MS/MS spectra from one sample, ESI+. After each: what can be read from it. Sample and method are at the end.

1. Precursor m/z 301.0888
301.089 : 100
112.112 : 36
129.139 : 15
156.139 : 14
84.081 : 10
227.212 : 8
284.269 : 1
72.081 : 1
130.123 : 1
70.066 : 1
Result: Fragments with one fitting formula: 84.081 C5H10N+. Possible markers: 84.081 (lysine or pipecolate immonium). Eluted at 2.4 min.

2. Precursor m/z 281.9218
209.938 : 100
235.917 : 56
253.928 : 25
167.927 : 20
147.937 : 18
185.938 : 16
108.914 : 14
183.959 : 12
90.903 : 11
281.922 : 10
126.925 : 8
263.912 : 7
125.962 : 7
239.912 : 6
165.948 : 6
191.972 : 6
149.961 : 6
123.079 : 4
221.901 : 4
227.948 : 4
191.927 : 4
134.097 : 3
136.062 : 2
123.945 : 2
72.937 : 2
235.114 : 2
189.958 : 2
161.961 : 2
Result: Likely inorganic or metal-containing ion. Eluted at 6.3 min.

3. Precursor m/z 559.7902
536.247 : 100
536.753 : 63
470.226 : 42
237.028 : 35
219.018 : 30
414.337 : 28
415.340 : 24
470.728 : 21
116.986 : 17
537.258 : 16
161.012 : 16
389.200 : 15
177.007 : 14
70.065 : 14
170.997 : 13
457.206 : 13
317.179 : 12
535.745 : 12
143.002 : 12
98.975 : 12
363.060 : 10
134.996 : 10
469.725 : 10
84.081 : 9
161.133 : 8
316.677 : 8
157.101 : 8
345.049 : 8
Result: Fragments with one fitting formula: 161.133 C12H17+, 157.101 C12H13+, 84.081 C5H10N+, 70.065 C4H8N+. Eluted at 8.5 min.

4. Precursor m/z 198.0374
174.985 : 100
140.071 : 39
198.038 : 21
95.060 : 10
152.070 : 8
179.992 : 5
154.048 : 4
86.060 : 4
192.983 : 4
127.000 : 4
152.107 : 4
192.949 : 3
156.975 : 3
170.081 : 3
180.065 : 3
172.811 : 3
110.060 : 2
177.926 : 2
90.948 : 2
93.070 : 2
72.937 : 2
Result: Ion formula C6H9NNaO5+; adduct and structure open. Another ion of the same compound would help confirm this. Some main peaks are unassigned, so the spectrum may be mixed. Eluted at 6.0 min.

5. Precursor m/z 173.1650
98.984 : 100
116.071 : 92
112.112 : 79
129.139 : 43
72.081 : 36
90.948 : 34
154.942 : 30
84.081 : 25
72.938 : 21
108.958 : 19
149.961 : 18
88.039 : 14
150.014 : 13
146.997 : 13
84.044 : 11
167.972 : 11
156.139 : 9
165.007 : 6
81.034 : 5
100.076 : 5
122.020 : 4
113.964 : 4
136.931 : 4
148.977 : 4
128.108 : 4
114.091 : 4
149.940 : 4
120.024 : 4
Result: Ion formula probably C9H21N2O+. Eluted at 5.5 min.

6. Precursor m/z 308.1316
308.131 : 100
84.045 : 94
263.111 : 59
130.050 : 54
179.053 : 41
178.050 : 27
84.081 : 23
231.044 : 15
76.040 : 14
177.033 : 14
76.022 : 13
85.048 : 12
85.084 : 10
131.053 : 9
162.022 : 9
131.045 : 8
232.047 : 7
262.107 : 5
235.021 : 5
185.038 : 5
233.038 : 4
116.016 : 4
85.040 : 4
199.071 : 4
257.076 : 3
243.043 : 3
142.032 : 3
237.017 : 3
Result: Neutral losses: CH3NO to 263.111. Tentative formulas, best first: C16H22NO3S+ 0.73. Top candidate: [M+H]+ of C16H21NO3S. Under C16H22NO3S+: peaks explained: 263.111 C15H19O2S+, 179.053 C10H11OS+, 178.050 C9H8NO3+, 162.022 C5H8NO3S+, 130.050 C5H8NO3+, 116.016 C4H6NOS+, 84.081 C5H10N+, 84.045 C4H6NO+, 76.040 C2H6NO2+, 76.022 C2H6NS+. Eluted at 4.9 min.

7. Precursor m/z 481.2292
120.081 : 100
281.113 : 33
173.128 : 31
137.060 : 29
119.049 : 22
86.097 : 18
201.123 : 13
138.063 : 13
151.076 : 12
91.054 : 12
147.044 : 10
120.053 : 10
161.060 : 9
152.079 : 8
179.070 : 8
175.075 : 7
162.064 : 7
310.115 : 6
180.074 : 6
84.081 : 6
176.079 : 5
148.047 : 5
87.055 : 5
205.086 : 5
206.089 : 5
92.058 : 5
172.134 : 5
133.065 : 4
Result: Fragments with one fitting formula: 120.081 C8H10N+, 91.054 C7H7+, 86.097 C5H12N+, 84.081 C5H10N+. Possible markers: 120.081 (phenylalanine immonium), 86.097 (leucine or isoleucine immonium). Tentative formulas, best first: C22H33N4O8+ 0.13. Eluted at 8.2 min.

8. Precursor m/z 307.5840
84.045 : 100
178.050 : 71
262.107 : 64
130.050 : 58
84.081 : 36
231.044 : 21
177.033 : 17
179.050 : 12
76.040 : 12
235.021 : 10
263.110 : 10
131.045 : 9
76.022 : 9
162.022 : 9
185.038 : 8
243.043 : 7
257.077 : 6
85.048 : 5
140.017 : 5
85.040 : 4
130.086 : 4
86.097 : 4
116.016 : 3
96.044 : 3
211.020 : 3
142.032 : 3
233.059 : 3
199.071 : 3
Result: Fragments with one fitting formula: 84.081 C5H10N+, 84.045 C4H6NO+, 76.040 C2H6NO2+. Possible markers: 84.081 (lysine or pipecolate immonium), 84.045 (glutamate or glutamine fragment). Eluted at 4.9 min.

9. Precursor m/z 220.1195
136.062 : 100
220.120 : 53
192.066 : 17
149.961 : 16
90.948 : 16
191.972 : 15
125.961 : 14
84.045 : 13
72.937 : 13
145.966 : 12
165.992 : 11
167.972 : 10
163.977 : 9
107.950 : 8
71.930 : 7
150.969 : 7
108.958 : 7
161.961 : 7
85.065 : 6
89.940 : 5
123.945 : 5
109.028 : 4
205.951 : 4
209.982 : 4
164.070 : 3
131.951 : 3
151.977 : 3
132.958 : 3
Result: Likely Zeatin, CC(=CCNc1nc[nH]c2ncnc1-2)CO or a close isomer (C10H13N5O, [M+H]+). Eluted at 6.9 min.

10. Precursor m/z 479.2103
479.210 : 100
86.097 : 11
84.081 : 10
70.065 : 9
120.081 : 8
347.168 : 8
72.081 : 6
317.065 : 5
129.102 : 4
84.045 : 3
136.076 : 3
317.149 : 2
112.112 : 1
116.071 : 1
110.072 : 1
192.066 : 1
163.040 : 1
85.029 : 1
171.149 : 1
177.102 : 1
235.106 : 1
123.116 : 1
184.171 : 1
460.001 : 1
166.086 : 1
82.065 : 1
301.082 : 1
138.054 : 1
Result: Neutral losses: C5H8O4 to 347.168. Fragments with one fitting formula: 171.149 C9H19N2O+, 136.076 C8H10NO+, 129.102 C6H13N2O+, 123.116 C9H15+, 120.081 C8H10N+, 116.071 C5H10NO2+, 112.112 C7H14N+, 110.072 C5H8N3+, 86.097 C5H12N+, 85.029 C4H5O2+, 84.081 C5H10N+, 84.045 C4H6NO+, 82.065 C5H8N+, 72.081 C4H10N+, 70.065 C4H8N+. Possible markers: 136.076 (tyrosine immonium), 120.081 (phenylalanine immonium), 86.097 (leucine or isoleucine immonium). Eluted at 8.0 min.

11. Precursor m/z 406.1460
148.061 : 100 "C5H10NO4+"
84.045 : 93 "C4H6NO+"
130.050 : 73 "C5H8NO3+"
277.103 : 44 "C10H17N2O7+"
102.055 : 39 "C4H8NO2+"
168.066 : 25 "C8H10NO3+"
214.071 : 18 "C9H12NO5+"
196.061 : 10 "C9H10NO4+"
406.146 : 9 "C15H24N3O10+ (precursor)"
260.077 : 8 "C10H14NO7+"
122.060 : 5 "C7H8NO+"
242.067 : 3
259.094 : 3
241.083 : 3
195.076 : 2
Result: Tentatively H-gamma-Glu-gamma-Glu-Glu-OH, NC(CCC(=O)NC(CCC(=O)NC(CCC(=O)O)C(=O)O)C(=O)O)C(=O)O (C15H23N3O10, [M+H]+). Eluted at 6.0 min.
Chance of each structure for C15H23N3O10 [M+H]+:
  0.56 H-gamma-Glu-gamma-Glu-Glu-OH, NC(CCC(=O)NC(CCC(=O)NC(CCC(=O)O)C(=O)O)C(=O)O)C(=O)O
  0.06 H-Glu-Glu-Glu-OH, NC(CCC(=O)O)C(=O)NC(CCC(=O)O)C(=O)NC(CCC(=O)O)C(=O)O
  0.05 NC(CCC(=O)NC(CCC(=O)O)C(=O)NC(CCC(=O)O)C(=O)O)C(=O)O
  0.03 NC(CCC(=O)O)C(=O)NC(CCC(=O)NC(CCC(=O)O)C(=O)O)C(=O)O
  0.30 other

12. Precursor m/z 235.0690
152.032 : 100 "C5H7NNaO3+ (C4H5NO lost)"
235.069 : 55 "C9H12N2NaO4+ (precursor)"
106.026 : 47 "C4H5NNaO+"
216.993 : 38
147.044 : 30 "C9H7O2+ (H5N2NaO2 lost)"
72.081 : 6 "C4H10N+"
188.998 : 5
119.049 : 4
89.107 : 4
163.018 : 4
198.982 : 3
218.118 : 3
174.982 : 2
189.033 : 2
Result: Likely formula C9H12N2O4 ([M+Na]+, ion C9H12N2NaO4+). Eluted at 6.1 min.

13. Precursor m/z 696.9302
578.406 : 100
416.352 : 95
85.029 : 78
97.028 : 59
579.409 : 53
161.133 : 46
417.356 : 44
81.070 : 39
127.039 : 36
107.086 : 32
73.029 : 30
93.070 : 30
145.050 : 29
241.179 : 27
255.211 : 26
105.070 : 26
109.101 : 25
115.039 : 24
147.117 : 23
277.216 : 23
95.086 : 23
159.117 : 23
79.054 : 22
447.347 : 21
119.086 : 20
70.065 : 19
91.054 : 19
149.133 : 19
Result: Fragments with one fitting formula: 161.133 C12H17+, 159.117 C12H15+, 149.133 C11H17+, 147.117 C11H15+, 145.050 C6H9O4+, 127.039 C6H7O3+, 119.086 C9H11+, 115.039 C5H7O3+, 109.101 C8H13+, 107.086 C8H11+, 105.070 C8H9+, 97.028 C5H5O2+, 95.086 C7H11+, 93.070 C7H9+, 91.054 C7H7+, 85.029 C4H5O2+, 81.070 C6H9+, 79.054 C6H7+, 73.029 C3H5O2+, 70.065 C4H8N+. Possible markers: 91.054 (benzyl or tropylium), 70.065 (proline immonium). Eluted at 9.5 min.

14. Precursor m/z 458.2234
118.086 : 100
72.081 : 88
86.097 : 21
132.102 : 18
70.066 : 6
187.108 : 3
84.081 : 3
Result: Fragments with one fitting formula: 132.102 C6H14NO2+, 118.086 C5H12NO2+, 86.097 C5H12N+, 72.081 C4H10N+, 70.066 C4H8N+. Possible markers: 86.097 (leucine or isoleucine immonium). Tentative formulas, best first: C18H36NO12+ 0.86. Eluted at 1.3 min.

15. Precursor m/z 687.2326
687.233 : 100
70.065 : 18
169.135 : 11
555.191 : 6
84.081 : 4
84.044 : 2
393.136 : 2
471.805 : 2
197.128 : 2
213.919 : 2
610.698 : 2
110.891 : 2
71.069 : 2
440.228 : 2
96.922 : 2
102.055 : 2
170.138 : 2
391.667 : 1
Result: Neutral losses: C5H8O4 to 555.191. Fragments with one fitting formula: 102.055 C4H8NO2+, 84.081 C5H10N+, 84.044 C4H6NO+, 70.065 C4H8N+. Possible markers: 84.081 (lysine or pipecolate immonium), 70.065 (proline immonium). Eluted at 7.5 min.

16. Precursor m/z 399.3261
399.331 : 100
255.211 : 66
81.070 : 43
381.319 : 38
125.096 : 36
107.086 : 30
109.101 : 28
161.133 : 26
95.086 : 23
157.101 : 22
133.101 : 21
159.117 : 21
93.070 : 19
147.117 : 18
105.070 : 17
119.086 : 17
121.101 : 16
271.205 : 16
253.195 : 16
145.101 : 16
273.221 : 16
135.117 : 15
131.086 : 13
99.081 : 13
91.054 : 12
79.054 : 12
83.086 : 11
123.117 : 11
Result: Fragments with one fitting formula: 161.133 C12H17+, 159.117 C12H15+, 157.101 C12H13+, 147.117 C11H15+, 145.101 C11H13+, 135.117 C10H15+, 133.101 C10H13+, 131.086 C10H11+, 125.096 C8H13O+, 123.117 C9H15+, 121.101 C9H13+, 119.086 C9H11+, 109.101 C8H13+, 107.086 C8H11+, 105.070 C8H9+, 99.081 C6H11O+, 95.086 C7H11+, 93.070 C7H9+, 91.054 C7H7+, 83.086 C6H11+, 81.070 C6H9+, 79.054 C6H7+. Possible markers: 91.054 (benzyl or tropylium). Eluted at 9.2 min.

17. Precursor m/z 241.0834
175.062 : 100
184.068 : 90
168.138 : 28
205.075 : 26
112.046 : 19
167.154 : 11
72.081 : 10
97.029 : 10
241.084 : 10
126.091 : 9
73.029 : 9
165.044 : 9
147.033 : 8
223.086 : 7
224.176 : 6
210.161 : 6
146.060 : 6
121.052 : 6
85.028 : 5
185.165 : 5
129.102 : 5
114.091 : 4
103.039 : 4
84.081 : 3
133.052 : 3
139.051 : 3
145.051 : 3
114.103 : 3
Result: Fragments with one fitting formula: 126.091 C7H12NO+, 97.029 C5H5O2+, 85.028 C4H5O2+, 73.029 C3H5O2+, 72.081 C4H10N+. Eluted at 7.9 min.

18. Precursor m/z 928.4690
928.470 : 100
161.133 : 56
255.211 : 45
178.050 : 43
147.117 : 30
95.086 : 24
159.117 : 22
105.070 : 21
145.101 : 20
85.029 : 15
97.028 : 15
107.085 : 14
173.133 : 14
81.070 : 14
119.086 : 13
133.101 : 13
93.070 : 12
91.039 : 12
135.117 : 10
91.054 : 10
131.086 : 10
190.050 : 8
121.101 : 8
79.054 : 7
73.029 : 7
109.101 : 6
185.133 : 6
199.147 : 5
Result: Fragments with one fitting formula: 173.133 C13H17+, 161.133 C12H17+, 159.117 C12H15+, 147.117 C11H15+, 145.101 C11H13+, 135.117 C10H15+, 133.101 C10H13+, 131.086 C10H11+, 121.101 C9H13+, 119.086 C9H11+, 109.101 C8H13+, 107.085 C8H11+, 105.070 C8H9+, 97.028 C5H5O2+, 95.086 C7H11+, 93.070 C7H9+, 91.054 C7H7+, 91.039 C3H7O3+, 85.029 C4H5O2+, 81.070 C6H9+, 79.054 C6H7+, 73.029 C3H5O2+. Possible markers: 91.054 (benzyl or tropylium). Eluted at 8.3 min.

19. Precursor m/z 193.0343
129.018 : 100 "C5H5O4+ (CH2O2 + H2O lost)"
139.003 : 42
105.034 : 39
176.107 : 29
157.013 : 28 "C6H5O5+ (2 H2O lost)"
111.008 : 18 "C5H3O3+ (CH6O4 lost)"
72.081 : 7
87.008 : 5 "C3H3O3+"
115.003 : 5 "C4H3O4+ (C2H6O3 lost)"
147.029 : 4
134.060 : 3
Result: [M+H]+ of C6H8O7, probably Citric acid, O=C(O)CC(O)(CC(=O)O)C(=O)O. Eluted at 6.1 min.
Chance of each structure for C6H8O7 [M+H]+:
  0.87 Citric acid, O=C(O)CC(O)(CC(=O)O)C(=O)O
  0.13 other

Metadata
Organism: Solanum lycopersicum
Acquired on: Q Exactive
Method: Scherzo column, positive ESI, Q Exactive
Material: Seedling
Extract: methanol-water (1:1)
Time: 24h
Project: Tomato Endophyte Positive Mode
Keywords: Tomato, Endophyte
